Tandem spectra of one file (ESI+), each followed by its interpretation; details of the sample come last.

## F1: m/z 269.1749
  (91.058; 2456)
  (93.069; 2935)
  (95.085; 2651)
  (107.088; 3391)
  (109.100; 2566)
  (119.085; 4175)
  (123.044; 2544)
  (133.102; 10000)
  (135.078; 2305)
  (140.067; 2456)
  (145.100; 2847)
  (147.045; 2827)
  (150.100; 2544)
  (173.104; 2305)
By mass alone: 133.102 C10H13+, 95.085 C7H11+. No confident formula. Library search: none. Eluted at 3.1 min.

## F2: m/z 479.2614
  (135.079; 975) C9H11O+
  (156.077; 1071)
  (157.103; 942)
  (161.134; 942)
  (163.111; 942) C11H15O+
  (248.061; 975)
  (251.126; 10000)
  (252.131; 3459)
  (325.209; 895)
  (395.217; 1102)
  (459.272; 1086)
  (477.259; 1071)
  (477.295; 1174)
  (479.266; 934) precursor
Tentative composition C24H40NaO8+. Eluted at 4.4 min.

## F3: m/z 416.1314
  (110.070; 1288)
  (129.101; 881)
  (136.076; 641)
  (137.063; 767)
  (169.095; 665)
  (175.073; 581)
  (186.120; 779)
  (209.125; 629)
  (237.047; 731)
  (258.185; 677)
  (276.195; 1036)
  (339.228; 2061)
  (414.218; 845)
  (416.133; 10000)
By mass alone: 136.076 C8H10NO+. No confident formula. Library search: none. Eluted at 2.8 min.

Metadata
Source: Mus musculus
MS platform: maXis
Method: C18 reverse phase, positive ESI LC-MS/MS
Material: feces
Treatment stage: Pre-treatment
Time: d0 pre treatment
Treatment: 6SL in drinking water
